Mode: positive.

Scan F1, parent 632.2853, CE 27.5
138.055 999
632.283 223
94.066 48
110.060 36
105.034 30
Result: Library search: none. Tentative formulas, best first: C36H42NO9+ (93% of fragment height). If C36H42NO9+: fragment formulas: 138.055 C7H8NO2+, 94.066 C6H8N+.

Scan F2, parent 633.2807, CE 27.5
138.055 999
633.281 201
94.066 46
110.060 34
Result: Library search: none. Tentative formulas, best first: C35H41N2O9+ (93% of fragment height). Fragments with one fitting formula: 138.055 C7H8NO2+.

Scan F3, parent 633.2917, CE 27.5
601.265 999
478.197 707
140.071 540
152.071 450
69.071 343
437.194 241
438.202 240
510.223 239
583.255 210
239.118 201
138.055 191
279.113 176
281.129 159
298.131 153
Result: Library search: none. No confident formula. Mass differences fit CH4O to 601.265. Fragments with one fitting formula: 152.071 C8H10NO2+, 140.071 C7H10NO2+, 138.055 C7H8NO2+.

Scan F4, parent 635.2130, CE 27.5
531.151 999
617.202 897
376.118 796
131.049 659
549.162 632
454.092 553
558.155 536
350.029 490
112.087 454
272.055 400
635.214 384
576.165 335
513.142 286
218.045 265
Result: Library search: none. Tentative formulas, best first: C35H31N4O8+ (94% of fragment height). Mass differences fit H2O to 617.202. Fragments with one fitting formula: 112.087 C5H10N3+.

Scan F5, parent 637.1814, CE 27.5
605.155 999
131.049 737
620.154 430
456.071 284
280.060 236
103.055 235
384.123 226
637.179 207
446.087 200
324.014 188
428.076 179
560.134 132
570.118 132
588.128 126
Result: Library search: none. Tentative formulas, best first: C35H29N2O10+ (100% of fragment height). If C35H29N2O10+: fragment formulas: 620.154 C35H26NO10+, 605.155 C34H25N2O9+, 588.128 C34H22NO9+, 570.118 C34H20NO8+, 560.134 C33H22NO8+, 456.071 C25H14NO8+, 446.087 C24H16NO8+, 428.076 C24H14NO7+, 384.123 C24H18NO4+, 280.060 C16H10NO4+, 131.049 C9H7O+, 103.055 C8H7+. Mass differences fit NH3 to 620.154, CH4O to 605.155.

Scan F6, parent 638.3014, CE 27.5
175.148 999 <C13H19+>
107.049 600 <C7H7O+>
119.086 234 <C9H11+>
133.101 202 <C10H13+>
69.071 64 <C5H9+>
105.070 61 <C8H9+>
85.029 40 <C4H5O2+>
147.117 35
193.159 31
176.151 29
127.039 28
95.086 24
145.086 24
70.066 22
Result: C28H48NO15+; most likely C28H44O15 as [M+NH4]+. No structure assigned. (p = 0.84).

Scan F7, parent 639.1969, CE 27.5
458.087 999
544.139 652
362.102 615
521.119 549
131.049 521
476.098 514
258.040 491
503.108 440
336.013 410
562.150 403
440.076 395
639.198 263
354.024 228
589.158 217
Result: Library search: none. Tentative formulas, best first: C35H31N2O10+ (96% of fragment height). If right, neutral C35H30N2O10, [M+H]+. If C35H31N2O10+: peaks explained: 562.150 C33H24NO8+, 544.139 C33H22NO7+, 521.119 C26H21N2O10+, 503.108 C26H19N2O9+, 476.098 C25H18NO9+, 458.087 C25H16NO8+, 440.076 C25H14NO7+, 362.102 C21H16NO5+, 258.040 C13H8NO5+, 131.049 C9H7O+.

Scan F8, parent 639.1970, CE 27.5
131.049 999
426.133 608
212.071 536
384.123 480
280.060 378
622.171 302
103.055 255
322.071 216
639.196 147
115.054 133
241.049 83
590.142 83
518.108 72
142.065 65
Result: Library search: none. Tentative formulas, best first: C35H31N2O10+ (94% of fragment height). If right, neutral C35H30N2O10, [M+H]+. If C35H31N2O10+: fragments: 622.171 C35H28NO10+, 518.108 C27H20NO10+, 426.133 C26H20NO5+, 384.123 C24H18NO4+, 322.071 C18H12NO5+, 280.060 C16H10NO4+, 241.049 C14H9O4+, 212.071 C13H10NO2+, 142.065 C10H8N+, 131.049 C9H7O+, 115.054 C9H7+, 103.055 C8H7+. Mass differences fit NH3 to 622.171.

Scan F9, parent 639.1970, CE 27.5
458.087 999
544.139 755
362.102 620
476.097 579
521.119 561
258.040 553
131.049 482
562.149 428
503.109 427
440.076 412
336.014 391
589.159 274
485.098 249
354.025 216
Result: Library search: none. Tentative formulas, best first: C35H31N2O10+ (100% of fragment height).

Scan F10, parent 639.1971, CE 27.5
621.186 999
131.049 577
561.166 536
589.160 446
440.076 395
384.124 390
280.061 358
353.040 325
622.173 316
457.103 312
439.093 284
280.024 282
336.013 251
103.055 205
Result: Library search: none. Tentative formulas, best first: C35H31N2O10+ (93% of fragment height); C27H35N4O12S+ (100% of fragment height). If right, neutral C35H30N2O10, [M+H]+. If C35H31N2O10+: fragment formulas: 622.173 C35H28NO10+, 621.186 C35H29N2O9+, 589.160 C34H25N2O8+, 561.166 C33H25N2O7+, 457.103 C25H17N2O7+, 440.076 C25H14NO7+, 439.093 C25H15N2O6+, 384.124 C24H18NO4+, 353.040 C17H9N2O7+, 280.061 C16H10NO4+, 131.049 C9H7O+, 103.055 C8H7+. Mass differences fit H2O to 621.186.

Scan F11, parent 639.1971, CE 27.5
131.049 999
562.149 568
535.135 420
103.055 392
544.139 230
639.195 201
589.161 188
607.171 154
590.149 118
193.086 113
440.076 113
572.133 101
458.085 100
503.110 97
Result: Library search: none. No confident formula. Mass differences fit CH4O to 607.171. Fragments with one fitting formula: 103.055 C8H7+.

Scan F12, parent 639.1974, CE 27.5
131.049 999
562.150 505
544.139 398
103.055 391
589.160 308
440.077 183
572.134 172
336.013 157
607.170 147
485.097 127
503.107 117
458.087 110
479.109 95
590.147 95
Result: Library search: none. Tentative formulas, best first: C35H31N2O10+ (97% of fragment height). Mass differences fit CH4O to 607.170. Fragments with one fitting formula: 103.055 C8H7+.

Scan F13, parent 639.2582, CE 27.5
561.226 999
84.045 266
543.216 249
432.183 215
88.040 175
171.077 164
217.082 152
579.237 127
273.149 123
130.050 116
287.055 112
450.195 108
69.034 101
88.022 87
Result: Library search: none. No confident formula. Mass differences fit C2H4O2 to 579.237. Fragments with one fitting formula: 171.077 C7H11N2O3+, 130.050 C5H8NO3+, 88.040 C3H6NO2+, 84.045 C4H6NO+.

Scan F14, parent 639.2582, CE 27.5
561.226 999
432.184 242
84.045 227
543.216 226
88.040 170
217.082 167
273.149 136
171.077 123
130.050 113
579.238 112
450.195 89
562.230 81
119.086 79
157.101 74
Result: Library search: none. No confident formula. Mass differences fit C2H4O2 to 579.238. Fragments with one fitting formula: 171.077 C7H11N2O3+, 157.101 C12H13+, 130.050 C5H8NO3+, 119.086 C9H11+, 88.040 C3H6NO2+, 84.045 C4H6NO+.

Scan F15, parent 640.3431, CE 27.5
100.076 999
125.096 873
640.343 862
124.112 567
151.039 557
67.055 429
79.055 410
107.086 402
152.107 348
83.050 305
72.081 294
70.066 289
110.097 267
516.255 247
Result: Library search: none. No confident formula. Fragments with one fitting formula: 152.107 C9H14NO+, 125.096 C8H13O+, 124.112 C8H14N+, 110.097 C7H12N+, 107.086 C8H11+, 100.076 C5H10NO+, 83.050 C5H7O+, 79.055 C6H7+.

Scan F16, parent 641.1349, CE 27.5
303.050 999 <C15H11O7+>
169.013 179 <C7H5O5+>
465.103 59 <C21H21O12+>
304.053 36
479.081 25
85.029 21
Result: Tentatively Nelumboside, O=C(O)C1OC(Oc2c(-c3ccc(O)c(O)c3)oc3cc(O)cc(O)c3c2=O)C(O)C(O)C1OC1OC(CO)C(O)C(O)C1O or a related isomer (C27H28O18, [M+H]+). Class: Flavonoids. (p = 0.52).

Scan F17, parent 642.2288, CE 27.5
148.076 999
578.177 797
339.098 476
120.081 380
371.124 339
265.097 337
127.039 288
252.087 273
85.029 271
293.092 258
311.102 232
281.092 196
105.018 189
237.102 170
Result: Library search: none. Tentative formulas, best first: C31H36N3O12+ (96% of fragment height). Fragments with one fitting formula: 127.039 C6H7O3+, 120.081 C8H10N+, 105.018 C3H5O4+, 85.029 C4H5O2+.

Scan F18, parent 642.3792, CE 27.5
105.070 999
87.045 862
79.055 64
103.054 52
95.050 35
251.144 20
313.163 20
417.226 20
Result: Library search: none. No confident formula. Fragments with one fitting formula: 105.070 C8H9+, 103.054 C8H7+, 87.045 C4H7O2+, 79.055 C6H7+.

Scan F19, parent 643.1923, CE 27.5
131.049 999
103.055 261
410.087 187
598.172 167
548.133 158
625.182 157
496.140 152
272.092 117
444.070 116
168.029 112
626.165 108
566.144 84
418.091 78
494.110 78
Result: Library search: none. Tentative formulas, best first: C34H31N2O11+ (92% of fragment height). If right, neutral C34H30N2O11, [M+H]+. If C34H31N2O11+: fragment formulas: 626.165 C34H28NO11+, 625.182 C34H29N2O10+, 598.172 C33H28NO10+, 566.144 C32H24NO9+, 548.133 C32H22NO8+, 496.140 C29H22NO7+, 494.110 C25H20NO10+, 418.091 C23H16NO7+, 410.087 C21H16NO8+, 272.092 C15H14NO4+, 168.029 C7H6NO4+, 131.049 C9H7O+, 103.055 C8H7+. Mass differences fit H2O to 625.182, CH3NO to 598.172.

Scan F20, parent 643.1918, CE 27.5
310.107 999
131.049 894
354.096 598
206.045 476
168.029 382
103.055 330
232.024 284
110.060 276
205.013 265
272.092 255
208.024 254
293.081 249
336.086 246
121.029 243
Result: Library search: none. No confident formula. Fragments with one fitting formula: 110.060 C6H8NO+, 103.055 C8H7+.

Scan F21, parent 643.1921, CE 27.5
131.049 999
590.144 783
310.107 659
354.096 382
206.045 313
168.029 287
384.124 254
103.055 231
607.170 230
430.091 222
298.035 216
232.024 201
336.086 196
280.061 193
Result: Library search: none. Tentative formulas, best first: C34H31N2O11+ (94% of fragment height). Mass differences fit 2 H2O to 607.170. Fragments with one fitting formula: 103.055 C8H7+.

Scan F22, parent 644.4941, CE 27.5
89.060 999 <C4H9O2+>
133.086 577 <C6H13O3+>
57.071 307 <C4H9+>
71.086 268 <C5H11+>
177.112 243 <C8H17O4+>
105.070 174 <C8H9+>
85.102 162 <C6H13+>
73.065 98 <C4H9O+>
257.247 95 <C16H33O2+>
117.091 85 <C6H13O2+>
87.045 83 <C4H7O2+>
301.273 55 <C18H37O3+>
221.138 54 <C10H21O5+>
627.465 50
Result: Tentatively CCCCCCCCCCCCOCCOCCOCCOCCOCCOCCOCCOCCOCCOCCO or a related isomer (C32H66O11, [M+NH4]+). Class: Organooxygen compounds. (p = 0.53).
Possible structures for C32H66O11 [M+NH4]+ (probability): CCCCCCCCCCCCOCCOCCOCCOCCOCCOCCOCCOCCOCCOCCO 0.53; not listed 0.47

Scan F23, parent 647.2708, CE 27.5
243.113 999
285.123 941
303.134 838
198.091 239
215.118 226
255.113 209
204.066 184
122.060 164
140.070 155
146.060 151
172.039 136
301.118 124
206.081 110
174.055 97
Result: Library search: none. Tentative formulas, best first: C34H39N4O9+ (97% of fragment height). Fragments with one fitting formula: 140.070 C7H10NO2+, 122.060 C7H8NO+.

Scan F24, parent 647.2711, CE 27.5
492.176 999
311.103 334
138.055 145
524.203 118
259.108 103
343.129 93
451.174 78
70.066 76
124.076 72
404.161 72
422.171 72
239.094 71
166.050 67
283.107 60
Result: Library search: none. No confident formula. Fragments with one fitting formula: 138.055 C7H8NO2+, 124.076 C7H10NO+.

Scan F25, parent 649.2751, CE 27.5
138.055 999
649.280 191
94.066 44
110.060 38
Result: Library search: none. Tentative formulas, best first: C35H41N2O10+ (93% of fragment height). Fragments with one fitting formula: 138.055 C7H8NO2+.

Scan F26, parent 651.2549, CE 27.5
124.039 999 <C6H6NO2+>
106.029 179 <C6H4NO+>
173.132 92 <C13H17+>
250.071 87 <C12H12NO5+>
528.223 65 <C28H34NO9+>
145.101 61 <C11H13+>
78.035 60 <C5H4N+>
81.034 56 <C5H5O+>
450.191 54 <C26H28NO6+>
131.086 53 <C10H11+>
510.211 47 <C28H32NO8+>
91.055 42 <C7H7+>
468.202 42 <C26H30NO7+>
143.086 38
Result: C34H39N2O11+; most likely C34H38N2O11 as [M+H]+. No structure assigned. (p = 0.85).

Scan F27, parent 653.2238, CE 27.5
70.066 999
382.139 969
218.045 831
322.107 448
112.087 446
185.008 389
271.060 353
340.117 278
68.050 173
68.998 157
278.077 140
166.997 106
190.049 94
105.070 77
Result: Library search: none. No confident formula. Fragments with one fitting formula: 112.087 C5H10N3+, 105.070 C8H9+.

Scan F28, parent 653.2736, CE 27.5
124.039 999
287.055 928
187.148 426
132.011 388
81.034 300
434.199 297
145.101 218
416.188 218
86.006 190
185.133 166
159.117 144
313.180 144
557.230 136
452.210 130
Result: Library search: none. Tentative formulas, best first: C31H45N2O11S+ (96% of fragment height). If right, neutral C31H44N2O11S, [M+H]+. If C31H45N2O11S+: fragments: 452.210 C23H34NO6S+, 434.199 C23H32NO5S+, 416.188 C23H30NO4S+, 187.148 C14H19+, 185.133 C14H17+, 159.117 C12H15+, 145.101 C11H13+, 132.011 C4H6NO2S+, 124.039 C6H6NO2+, 86.006 C3H4NS+, 81.034 C5H5O+.

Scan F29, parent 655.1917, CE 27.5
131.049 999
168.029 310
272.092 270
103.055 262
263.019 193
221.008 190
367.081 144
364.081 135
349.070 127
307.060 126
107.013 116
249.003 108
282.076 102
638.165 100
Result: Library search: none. Tentative formulas, best first: C35H31N2O11+ (96% of fragment height). Fragments with one fitting formula: 103.055 C8H7+.

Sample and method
Source given for the study: Scutellaria barbata
Mass spectrometer: Q Exactive
Project: Reference metabolome of Scutellaria barbata, several tissues, redundant spectra removed
